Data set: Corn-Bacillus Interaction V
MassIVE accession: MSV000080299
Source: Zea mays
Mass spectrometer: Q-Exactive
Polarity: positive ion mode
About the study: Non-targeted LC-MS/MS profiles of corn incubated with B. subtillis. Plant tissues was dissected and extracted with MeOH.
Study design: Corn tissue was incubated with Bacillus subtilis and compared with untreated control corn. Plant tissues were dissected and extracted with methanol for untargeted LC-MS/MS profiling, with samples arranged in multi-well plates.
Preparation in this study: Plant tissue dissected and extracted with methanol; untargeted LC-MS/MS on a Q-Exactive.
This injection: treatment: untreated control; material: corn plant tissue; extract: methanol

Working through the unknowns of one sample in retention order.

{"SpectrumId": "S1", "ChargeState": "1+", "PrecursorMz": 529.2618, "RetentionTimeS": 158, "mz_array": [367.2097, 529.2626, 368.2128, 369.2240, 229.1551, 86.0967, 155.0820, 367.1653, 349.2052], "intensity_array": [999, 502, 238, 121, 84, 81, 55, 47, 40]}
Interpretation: Precursor loses C6H10O5 to 367.2097. By mass alone: 86.0967 C5H12N+. No confident formula. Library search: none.

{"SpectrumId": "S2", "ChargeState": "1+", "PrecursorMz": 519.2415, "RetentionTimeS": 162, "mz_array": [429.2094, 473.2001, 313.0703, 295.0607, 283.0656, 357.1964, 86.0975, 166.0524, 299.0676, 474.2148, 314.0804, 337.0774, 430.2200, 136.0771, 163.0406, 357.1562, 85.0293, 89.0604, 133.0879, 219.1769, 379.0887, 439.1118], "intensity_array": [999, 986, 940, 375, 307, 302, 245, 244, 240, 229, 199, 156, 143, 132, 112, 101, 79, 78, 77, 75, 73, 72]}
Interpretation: Precursor loses C2H6O to 473.2001. By mass alone: 89.0604 C4H9O2+, 85.0293 C4H5O2+. No confident formula. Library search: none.

{"SpectrumId": "S3", "ChargeState": "1+", "PrecursorMz": 627.3547, "RetentionTimeS": 164, "mz_array": [229.1550, 383.2295, 155.0817, 286.1760, 217.1339, 384.2325, 127.0868, 627.3513, 230.1583, 245.1293, 318.0688, 319.0711, 317.0656, 337.2229, 183.1500, 120.0809, 252.1347], "intensity_array": [999, 810, 369, 264, 209, 191, 143, 134, 131, 98, 92, 90, 88, 55, 55, 53, 49], "ann": ["C11H21N2O3+", "C18H31N4O5+", "C7H11N2O2+", "C13H24N3O4+", "C13H17N2O+", "", "C6H11N2O+", "precursor", "", "C14H17N2O2+", "", "C18H11N2O4+", "", "", "C10H19N2O+", "C8H10N+", "C12H18N3O3+"]}
Interpretation: [M+H]+ of C32H46N6O7; probably Isoleucine, L-prolyl-phenylalanyl-prolylglycyl-prolyl-, CCC(C)C(NC(=O)C1CCCN1C(=O)CNC(=O)C1CCCN1C(=O)C(Cc1ccccc1)NC(=O)C1CCCN1)C(=O)O or a near isomer.
Structure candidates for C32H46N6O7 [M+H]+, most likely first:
- 71% Isoleucine, L-prolyl-phenylalanyl-prolylglycyl-prolyl-, CCC(C)C(NC(=O)C1CCCN1C(=O)CNC(=O)C1CCCN1C(=O)C(Cc1ccccc1)NC(=O)C1CCCN1)C(=O)O
- 3% CC(C)CC(NC(=O)C1CCCN1C(=O)CNC(=O)C1CCCN1C(=O)C(Cc1ccccc1)NC(=O)C1CCCN1)C(=O)O (in silico)
- 26% other

{"SpectrumId": "S4", "ChargeState": "1+", "PrecursorMz": 843.4241, "RetentionTimeS": 168, "mz_array": [843.4240, 504.2805, 603.3474, 744.3552, 407.2279, 604.3515, 745.3550, 505.2923, 244.1317, 215.1418, 408.2369, 647.3081, 308.1613, 422.7258, 245.1174, 376.9167, 175.9135, 304.8270, 265.1061, 112.0059, 123.8649], "intensity_array": [999, 250, 181, 152, 138, 94, 87, 74, 26, 21, 20, 18, 17, 16, 15, 13, 13, 13, 12, 11, 11], "ann": ["precursor", "", "", "", "", "", "", "", "", "", "", "", "", "", "C15H17O3+", "", "", "", "", "", ""]}
Interpretation: Tentative composition C38H60N8NaO12+.
Structure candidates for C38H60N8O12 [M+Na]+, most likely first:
- 10% CC(C)CC(NC(=O)C(NC(=O)C1CCCN1C(=O)C(CCC(=O)O)NC(=O)C1CCC(=O)N1)C(C)C)C(=O)NCC(=O)N1CCCC1C(=O)NC(C(=O)O)C(C)C (in silico)
- 90% other

{"SpectrumId": "S5", "ChargeState": "1+", "PrecursorMz": 1100.5793, "RetentionTimeS": 177, "mz_array": [183.1495, 155.0817, 337.2235, 230.1137, 217.1337, 365.2193, 252.1344, 594.3259, 245.1289, 235.1443, 136.0759, 240.1711, 595.3309, 338.2275, 263.1437, 184.1557, 120.0822, 211.1476, 169.1356, 838.4417, 366.2256, 218.1401], "intensity_array": [999, 839, 803, 690, 473, 427, 402, 400, 265, 210, 199, 187, 167, 157, 157, 110, 101, 85, 76, 66, 55, 46], "ann": ["C10H19N2O+", "C7H11N2O2+", "", "C9H16N3O4+", "C13H17N2O+", "", "C12H18N3O3+", "", "C14H17N2O2+", "C13H19N2O2+", "C8H10NO+", "C12H22N3O2+", "", "", "C19H19O+", "", "", "C16H19+", "", "", "", ""]}
Interpretation: [M+H]+ of C55H77N11O13; a weak lead is CCC(C)C(NC(=O)C1CCCN1C(=O)CNC(=O)C1CCCN1C(=O)C(Cc1ccccc1)NC(=O)C1CCCN1C(=O)C(Cc1ccc(O)cc1)NC(=O)C(N)C(C)C)C(=O)N1CCCC1C(=O)NC(CC(N)=O)C(=O)O or something close to it. Likely class: Carboxylic acids and derivatives.
Structure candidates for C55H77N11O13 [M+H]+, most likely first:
- 20% CCC(C)C(NC(=O)C1CCCN1C(=O)CNC(=O)C1CCCN1C(=O)C(Cc1ccccc1)NC(=O)C1CCCN1C(=O)C(Cc1ccc(O)cc1)NC(=O)C(N)C(C)C)C(=O)N1CCCC1C(=O)NC(CC(N)=O)C(=O)O
- 80% other

{"SpectrumId": "S6", "ChargeState": "1+", "PrecursorMz": 496.2756, "RetentionTimeS": 180, "mz_array": [81.0701, 85.0286, 145.0497, 137.1326, 127.0390, 95.0857, 97.0295, 163.0394, 163.0602, 82.0736, 109.0298, 110.0725, 447.3546, 79.0551, 138.1375, 184.0758, 411.1738, 86.0970], "intensity_array": [999, 489, 482, 384, 225, 170, 108, 106, 101, 87, 74, 68, 59, 53, 51, 51, 46, 43], "ann": ["C6H9+", "C4H5O2+", "C6H9O4+", "C10H17+", "C6H7O3+", "C7H11+", "C5H5O2+", "C9H7O3+", "C6H11O5+", "", "", "", "", "C6H7+", "", "C12H10NO+", "", ""]}
Interpretation: [M+NH4]+ of C22H38O11; a weak lead is Jasminoside N, CC(C)=CCCC(C)=CCOC1OC(COC2OC(CO)C(O)C(O)C2O)C(O)C(O)C1O or something close to it.
Structure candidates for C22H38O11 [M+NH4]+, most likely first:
- 12% Jasminoside N, CC(C)=CCCC(C)=CCOC1OC(COC2OC(CO)C(O)C(O)C2O)C(O)C(O)C1O
- 9% C=CC(C)(CCC=C(C)C)OC1OC(CO)C(OC2OC(CO)C(O)C(O)C2O)C(O)C1O
- 6% CC(C)=CCCC(C)=CCOC1OC(CO)C(OC2OC(CO)C(O)C(O)C2O)C(O)C1O
- 3% C=CC(C)(CCC=C(C)C)OC1OC(COC2OC(CO)C(O)C(O)C2O)C(O)C(O)C1O (in silico)
- 70% other

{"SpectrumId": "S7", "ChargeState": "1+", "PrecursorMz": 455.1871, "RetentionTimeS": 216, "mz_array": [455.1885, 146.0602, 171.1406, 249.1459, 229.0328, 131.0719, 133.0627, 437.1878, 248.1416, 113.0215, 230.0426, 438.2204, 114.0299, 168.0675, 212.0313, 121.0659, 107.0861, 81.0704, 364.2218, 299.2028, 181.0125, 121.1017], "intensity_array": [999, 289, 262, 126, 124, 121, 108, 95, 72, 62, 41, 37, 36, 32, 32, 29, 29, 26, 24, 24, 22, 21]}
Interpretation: By mass alone: 107.0861 C8H11+, 81.0704 C6H9+. No confident formula. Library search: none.

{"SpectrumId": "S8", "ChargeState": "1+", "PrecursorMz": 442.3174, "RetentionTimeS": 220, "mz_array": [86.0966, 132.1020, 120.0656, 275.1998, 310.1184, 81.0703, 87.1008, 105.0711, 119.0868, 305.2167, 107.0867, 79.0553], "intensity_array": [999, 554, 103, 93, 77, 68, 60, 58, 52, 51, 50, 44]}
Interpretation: By mass alone: 120.0656 C4H10NO3+, 86.0966 C5H12N+, 81.0703 C6H9+. Often a marker: 86.0966 (leucine or isoleucine immonium); isomers are possible. No confident formula. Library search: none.

{"SpectrumId": "S9", "ChargeState": "1+", "PrecursorMz": 292.1750, "RetentionTimeS": 243, "mz_array": [133.1013, 151.1120, 215.1282, 179.1069, 229.1437, 183.1382, 211.1331, 109.1013, 107.0857, 197.1174, 161.0963, 275.1999, 91.0543, 152.1153, 169.1225, 134.1048, 216.1316, 275.1493, 230.1470, 151.0758, 93.0700, 180.1102], "intensity_array": [999, 955, 871, 626, 585, 360, 274, 228, 205, 198, 195, 142, 135, 126, 125, 116, 115, 109, 104, 101, 97, 89], "ann": ["C10H13+", "C10H15O+", "C11H19O4+ (C2H7NO2 lost)", "C11H15O2+", "C12H21O4+ (CH5NO2 lost)", "C11H19O2+", "C12H19O3+ (CH7NO3 lost)", "C8H13+", "C8H11+", "C11H17O3+ (C2H9NO3 lost)", "C11H13O+", "", "C7H7+", "", "C10H17O2+", "", "", "C13H23O6+ (NH3 lost)", "", "C9H11O2+", "C7H9+", ""]}
Interpretation: Tentative composition C13H26NO6+.

{"SpectrumId": "S10", "ChargeState": "1+", "PrecursorMz": 460.3053, "RetentionTimeS": 267, "mz_array": [121.0649, 306.2059, 260.1643, 349.2387, 105.0701, 307.2092, 275.2004, 348.2179, 186.1488, 164.1069, 81.0701, 122.0683, 107.0858, 93.0700, 125.0963, 83.0858, 149.0962, 97.0647, 280.2630, 133.1027, 91.0550, 113.0011], "intensity_array": [999, 681, 281, 233, 177, 171, 164, 142, 128, 111, 109, 91, 90, 87, 76, 73, 71, 67, 64, 63, 61, 61], "ann": ["C8H9O+", "C18H28NO3+", "C16H22NO2+", "C21H33O4+", "C8H9+", "", "C18H27O2+", "C20H30NO4+", "C10H20NO2+", "C10H14NO+", "C6H9+", "", "C8H11+", "C7H9+", "C8H13O+", "C6H11+", "C10H13O+", "C6H9O+", "C18H34NO+", "", "C7H7+", ""]}
Interpretation: Tentative composition C27H42NO5+.

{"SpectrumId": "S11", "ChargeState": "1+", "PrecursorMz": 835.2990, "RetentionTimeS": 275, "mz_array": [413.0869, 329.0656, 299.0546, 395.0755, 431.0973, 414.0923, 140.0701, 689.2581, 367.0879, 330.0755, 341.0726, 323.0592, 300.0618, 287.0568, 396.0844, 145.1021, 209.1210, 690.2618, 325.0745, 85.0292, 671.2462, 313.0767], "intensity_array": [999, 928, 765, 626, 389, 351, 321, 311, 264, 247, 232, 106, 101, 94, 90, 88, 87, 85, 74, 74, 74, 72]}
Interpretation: By mass alone: 145.1021 C11H13+, 85.0292 C4H5O2+. No confident formula. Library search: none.

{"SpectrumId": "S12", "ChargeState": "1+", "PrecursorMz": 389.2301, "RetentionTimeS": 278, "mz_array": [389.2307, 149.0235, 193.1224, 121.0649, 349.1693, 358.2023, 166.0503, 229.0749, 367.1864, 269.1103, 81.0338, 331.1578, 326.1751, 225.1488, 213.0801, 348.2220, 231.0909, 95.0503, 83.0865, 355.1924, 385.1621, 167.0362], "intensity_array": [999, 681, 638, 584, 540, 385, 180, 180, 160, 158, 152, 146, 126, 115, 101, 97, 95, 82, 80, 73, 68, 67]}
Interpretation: By mass alone: 83.0865 C6H11+, 81.0338 C5H5O+. No confident formula. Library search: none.

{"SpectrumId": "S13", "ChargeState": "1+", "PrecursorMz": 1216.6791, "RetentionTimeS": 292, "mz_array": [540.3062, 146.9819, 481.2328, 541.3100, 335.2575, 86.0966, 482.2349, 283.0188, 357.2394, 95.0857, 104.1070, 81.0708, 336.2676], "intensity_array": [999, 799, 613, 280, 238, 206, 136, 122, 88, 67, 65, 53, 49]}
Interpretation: By mass alone: 104.1070 C5H14NO+, 95.0857 C7H11+, 86.0966 C5H12N+, 81.0708 C6H9+. No confident formula. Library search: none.

{"SpectrumId": "S14", "ChargeState": "1+", "PrecursorMz": 740.4600, "RetentionTimeS": 327, "mz_array": [335.2584, 227.1284, 283.1543, 163.1124, 503.3735, 543.3682, 95.0857, 135.1170, 81.0702, 119.0858, 93.0701, 121.1014, 107.0857, 105.0701, 145.1016, 336.2614, 109.1014, 147.1173, 267.1601, 285.1694, 83.0859, 133.1031], "intensity_array": [999, 652, 545, 441, 363, 359, 358, 311, 304, 277, 275, 233, 223, 203, 199, 187, 185, 184, 182, 170, 152, 149], "ann": ["C21H35O3+", "C12H19O4+", "C15H23O5+", "C11H15O+", "C31H51O5+", "C33H51O6+", "C7H11+", "C10H15+", "C6H9+", "C9H11+", "C7H9+", "", "C8H11+", "C8H9+", "C11H13+", "", "C8H13+", "C11H15+", "C15H23O4+", "C15H25O5+", "C6H11+", ""]}
Interpretation: Tentative composition C39H66NO12+.

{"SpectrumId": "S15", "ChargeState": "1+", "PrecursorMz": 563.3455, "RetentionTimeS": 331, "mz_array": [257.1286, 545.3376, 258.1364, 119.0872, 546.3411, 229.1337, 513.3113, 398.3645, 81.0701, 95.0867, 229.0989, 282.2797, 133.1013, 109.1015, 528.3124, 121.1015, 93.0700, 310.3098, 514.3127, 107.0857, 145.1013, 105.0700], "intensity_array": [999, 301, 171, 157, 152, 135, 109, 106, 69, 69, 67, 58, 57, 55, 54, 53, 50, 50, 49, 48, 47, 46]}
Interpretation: By mass alone: 133.1013 C10H13+, 109.1015 C8H13+, 93.0700 C7H9+, 81.0701 C6H9+. No confident formula. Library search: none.

{"SpectrumId": "S16", "ChargeState": "1+", "PrecursorMz": 415.2823, "RetentionTimeS": 332, "mz_array": [415.2825, 313.2135, 213.0762, 119.0857, 127.0005, 105.0701, 139.0755, 331.1885], "intensity_array": [999, 958, 234, 200, 64, 59, 52, 44], "ann": ["precursor", "C19H30NaO2+", "", "C9H11+", "C3H4NaO4+", "C8H9+", "C8H11O2+", "C18H28NaO4+ (C6H12 lost)"]}
Interpretation: Tentative composition C24H40NaO4+.

{"SpectrumId": "S17", "ChargeState": "1+", "PrecursorMz": 447.3112, "RetentionTimeS": 340, "mz_array": [337.2752, 131.0857, 81.0701, 95.0857, 113.0000, 134.9820, 169.0264, 143.0859, 365.2481, 415.2842, 109.1014, 145.1014, 105.0701, 93.0701, 157.1016, 107.0857, 121.1014, 347.2384, 119.0857, 335.2578, 91.0543, 383.2585], "intensity_array": [999, 871, 846, 836, 720, 716, 709, 606, 590, 530, 528, 509, 464, 454, 426, 413, 404, 403, 391, 386, 381, 376], "ann": ["C21H37O3+", "C10H11+", "C6H9+", "C7H11+", "", "", "", "C11H11+", "C25H33O2+ (C2H10O3 lost)", "C26H39O4+ (CH4O lost)", "C8H13+", "C11H13+", "C8H9+", "C7H9+", "C12H13+", "C8H11+", "", "C25H31O+", "C9H11+", "C21H35O3+", "C7H7+", "C25H35O3+ (C2H8O2 lost)"]}
Interpretation: Tentative composition C27H43O5+. This ion alone may not settle the call.

{"SpectrumId": "S18", "ChargeState": "1+", "PrecursorMz": 407.3157, "RetentionTimeS": 345, "mz_array": [169.0263, 89.0599, 95.0857, 81.0702, 109.1013, 83.0858, 195.1229, 93.0700, 113.0000, 133.0862, 119.0857, 145.1013, 107.0857, 137.0962, 95.0493, 133.1013, 109.0649, 391.3430, 121.1014, 105.0700, 165.1277, 159.1170], "intensity_array": [999, 898, 782, 638, 610, 467, 464, 463, 463, 423, 419, 369, 341, 323, 318, 292, 283, 273, 270, 267, 260, 234], "ann": ["", "", "C7H11+", "C6H9+", "C8H13+", "C6H11+", "", "C7H9+", "", "", "C9H11+", "C11H13+", "C8H11+", "C9H13O+", "C6H7O+", "C10H13+", "C7H9O+", "", "", "C8H9+", "C11H17O+", "C12H15+"]}
Interpretation: Ion C25H43O4+, likely [M+H]+ of C25H42O4; structure open.
Structure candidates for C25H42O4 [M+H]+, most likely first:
- 22% Methyl Deoxycholate, COC(=O)CCC(C)C1CCC2C3CCC4CC(O)CCC4(C)C3CC(O)C12C
- 78% other

{"SpectrumId": "S19", "ChargeState": "1+", "PrecursorMz": 424.3437, "RetentionTimeS": 346, "mz_array": [81.0702, 95.0857, 109.1014, 169.0265, 375.2896, 113.0961, 119.0858, 83.0858, 133.1014, 313.2733, 107.0856, 343.2637, 145.1014, 93.0700, 159.1171, 121.1012, 147.1170, 105.0701, 123.1170, 135.1171, 112.9999, 97.0650], "intensity_array": [999, 892, 764, 511, 471, 393, 372, 356, 339, 337, 329, 328, 323, 295, 285, 276, 272, 260, 259, 257, 235, 227], "ann": ["C6H9+", "C7H11+", "C8H13+", "", "C24H39O3+ (CH7NO lost)", "C7H13O+", "C9H11+", "C6H11+", "C10H13+", "C19H37O3+", "C8H11+", "C23H35O2+ (C2H11NO2 lost)", "C11H13+", "C7H9+", "C12H15+", "", "C11H15+", "C8H9+", "C9H15+", "C10H15+", "", "C6H9O+"]}
Interpretation: Tentative composition C25H46NO4+.

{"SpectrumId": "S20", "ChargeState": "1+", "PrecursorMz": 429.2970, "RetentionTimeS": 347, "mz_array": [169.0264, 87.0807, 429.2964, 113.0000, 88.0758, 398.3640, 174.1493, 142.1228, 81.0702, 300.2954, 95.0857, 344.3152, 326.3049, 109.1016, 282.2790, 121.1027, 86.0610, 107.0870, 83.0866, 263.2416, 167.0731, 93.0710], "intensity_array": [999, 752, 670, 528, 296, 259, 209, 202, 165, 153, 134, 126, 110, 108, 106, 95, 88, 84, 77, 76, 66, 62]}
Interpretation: By mass alone: 174.1493 C9H20NO2+, 109.1016 C8H13+, 95.0857 C7H11+, 88.0758 C4H10NO+, 87.0807 C5H11O+, 86.0610 C4H8NO+, 81.0702 C6H9+. No confident formula. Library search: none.

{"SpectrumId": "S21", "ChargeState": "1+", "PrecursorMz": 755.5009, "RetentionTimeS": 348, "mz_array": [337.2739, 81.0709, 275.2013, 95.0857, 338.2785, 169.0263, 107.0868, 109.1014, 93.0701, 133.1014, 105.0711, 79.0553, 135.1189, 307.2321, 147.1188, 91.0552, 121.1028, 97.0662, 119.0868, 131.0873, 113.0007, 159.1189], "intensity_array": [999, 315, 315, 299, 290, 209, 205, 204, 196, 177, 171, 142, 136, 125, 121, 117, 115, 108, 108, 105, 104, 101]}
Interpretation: By mass alone: 133.1014 C10H13+, 109.1014 C8H13+, 95.0857 C7H11+, 93.0701 C7H9+, 91.0552 C7H7+, 81.0709 C6H9+. No confident formula. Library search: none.

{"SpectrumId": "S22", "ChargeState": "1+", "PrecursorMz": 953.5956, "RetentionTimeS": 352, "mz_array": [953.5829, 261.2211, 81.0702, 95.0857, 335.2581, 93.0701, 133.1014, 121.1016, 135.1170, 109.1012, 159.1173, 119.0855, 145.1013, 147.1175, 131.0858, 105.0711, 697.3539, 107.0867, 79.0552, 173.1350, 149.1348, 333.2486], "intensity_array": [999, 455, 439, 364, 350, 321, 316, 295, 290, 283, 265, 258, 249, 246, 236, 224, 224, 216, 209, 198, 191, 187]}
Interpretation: By mass alone: 159.1173 C12H15+, 147.1175 C11H15+, 145.1013 C11H13+, 135.1170 C10H15+, 133.1014 C10H13+, 131.0858 C10H11+, 119.0855 C9H11+, 109.1012 C8H13+, 95.0857 C7H11+, 93.0701 C7H9+, 81.0702 C6H9+, 79.0552 C6H7+. No confident formula. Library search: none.
